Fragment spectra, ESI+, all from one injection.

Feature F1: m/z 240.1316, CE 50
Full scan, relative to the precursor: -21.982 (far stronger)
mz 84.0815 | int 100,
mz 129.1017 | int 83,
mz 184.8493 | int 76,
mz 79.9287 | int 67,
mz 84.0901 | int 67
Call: Ion formula C9H19N3NaO3+; adduct and structure open. This ion alone may not settle the call. Much of the strong signal is not assigned to this ion. RT = 14.0 min

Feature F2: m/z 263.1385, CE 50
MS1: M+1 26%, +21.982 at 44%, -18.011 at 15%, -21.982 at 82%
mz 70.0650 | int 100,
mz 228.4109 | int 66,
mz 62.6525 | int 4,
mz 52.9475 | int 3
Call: Ion C14H19N2O3+, likely [M+H]+ of C14H18N2O3; structure open. A better scan would help confirm this. Estimated probability 0.82. RT = 14.0 min.
Fragment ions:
70.0650 = C4H8N+

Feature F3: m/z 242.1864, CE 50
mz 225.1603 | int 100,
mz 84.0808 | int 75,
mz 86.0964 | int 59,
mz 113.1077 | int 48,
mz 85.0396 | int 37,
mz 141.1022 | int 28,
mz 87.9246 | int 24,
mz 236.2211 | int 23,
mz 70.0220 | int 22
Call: Ion C12H24N3O2+, likely [M+H]+ of C12H23N3O2; structure open. Estimated probability 0.71. RT = 14.0 min.
Candidates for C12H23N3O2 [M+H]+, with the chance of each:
3-(4-aminobutyl)-6-(2-methylpropyl)piperazine-2,5-dione, CC(C)CC1NC(=O)C(CCCCN)NC1=O (0.34)
3-(4-aminobutyl)-6-[(2S)-butan-2-yl]piperazine-2,5-dione, CCC(C)C1NC(=O)C(CCCCN)NC1=O (in silico) (0.12)
other (0.54)
Fragment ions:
84.0808 = C5H10N+
85.0396 = C3H5N2O+
86.0964 = C5H12N+
113.1077 = C6H13N2+
141.1022 = C7H13N2O+
225.1603 = C12H21N2O2+ loss of NH3

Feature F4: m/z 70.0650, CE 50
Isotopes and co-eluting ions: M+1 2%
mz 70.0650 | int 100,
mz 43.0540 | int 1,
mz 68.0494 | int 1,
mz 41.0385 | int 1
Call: Ion formula C4H8N+; adduct and structure open. May be an in-source fragment. Estimated probability 0.99. RT = 14.0 min.
Fragment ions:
41.0385 = C3H5+ loss of CH3N
43.0540 = C3H7+ loss of HCN
70.0650 = C4H8N+ (precursor)

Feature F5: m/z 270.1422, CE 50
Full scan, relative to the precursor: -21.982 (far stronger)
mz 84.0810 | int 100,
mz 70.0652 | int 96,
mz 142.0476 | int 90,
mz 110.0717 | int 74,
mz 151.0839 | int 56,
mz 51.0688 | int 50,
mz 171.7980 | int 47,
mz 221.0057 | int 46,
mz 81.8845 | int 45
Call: Best ion formula, uncertain: C10H21N3NaO4+. Likely class: Carboxylic acids and derivatives. A better scan would help confirm this. Estimated probability 0.83. RT = 14.0 min.
Candidates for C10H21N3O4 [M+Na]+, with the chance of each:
Lysyl threonine, CC(O)C(NC(=O)C(N)CCCCN)C(=O)O (0.10)
other (0.90)
Fragment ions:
70.0652 = C4H8N+
84.0810 = C5H10N+
110.0717 = C5H8N3+
142.0476 = C4H9NNaO3+
151.0839 = C6H12N2NaO+

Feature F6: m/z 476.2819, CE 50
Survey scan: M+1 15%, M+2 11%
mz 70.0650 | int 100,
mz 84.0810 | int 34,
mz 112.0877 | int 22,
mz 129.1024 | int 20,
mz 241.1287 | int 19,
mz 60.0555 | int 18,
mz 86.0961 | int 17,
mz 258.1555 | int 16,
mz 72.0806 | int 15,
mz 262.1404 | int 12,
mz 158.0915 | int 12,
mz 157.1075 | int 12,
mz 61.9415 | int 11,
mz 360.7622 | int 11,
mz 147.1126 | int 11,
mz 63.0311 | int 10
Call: Best ion formula, uncertain: C19H38N7O7+. Estimated probability 0.51. RT = 14.0 min.
Fragment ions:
70.0650 = C4H8N+
72.0806 = C4H10N+
84.0810 = C5H10N+
86.0961 = C5H12N+
112.0877 = C5H10N3+
129.1024 = C6H13N2O+
147.1126 = C6H15N2O2+
157.1075 = C6H13N4O+
158.0915 = C6H12N3O2+
258.1555 = C10H20N5O3+
262.1404 = C10H20N3O5+

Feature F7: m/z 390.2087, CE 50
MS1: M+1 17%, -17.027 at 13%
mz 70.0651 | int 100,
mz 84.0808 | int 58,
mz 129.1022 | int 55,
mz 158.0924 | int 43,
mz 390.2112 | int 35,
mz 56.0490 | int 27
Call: Ion C14H28N7O6+, likely [M+H]+ of C14H27N7O6; structure open. Likely class: Polypeptides. A better scan would help confirm this. Estimated probability 0.80. RT = 14.0 min.
Fragment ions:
56.0490 = C3H6N+
70.0651 = C4H8N+
84.0808 = C5H10N+
129.1022 = C6H13N2O+
158.0924 = C6H12N3O2+
390.2112 = C14H28N7O6+ (precursor)

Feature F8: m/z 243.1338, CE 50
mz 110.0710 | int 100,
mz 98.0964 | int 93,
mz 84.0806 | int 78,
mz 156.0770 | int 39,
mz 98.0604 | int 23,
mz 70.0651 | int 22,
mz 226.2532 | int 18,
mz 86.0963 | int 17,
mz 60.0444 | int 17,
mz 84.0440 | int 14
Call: Ion formula C11H19N2O4+; adduct and structure open. A better scan would help confirm this. Estimated probability 0.96. The spectrum may be mixed. RT = 13.9 min.
Fragment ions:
60.0444 = C2H6NO+
70.0651 = C4H8N+
84.0440 = C4H6NO+
84.0806 = C5H10N+
86.0963 = C5H12N+
98.0604 = C5H8NO+
98.0964 = C6H12N+

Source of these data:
MS platform: Thermo Orbitrap Exploris 240
This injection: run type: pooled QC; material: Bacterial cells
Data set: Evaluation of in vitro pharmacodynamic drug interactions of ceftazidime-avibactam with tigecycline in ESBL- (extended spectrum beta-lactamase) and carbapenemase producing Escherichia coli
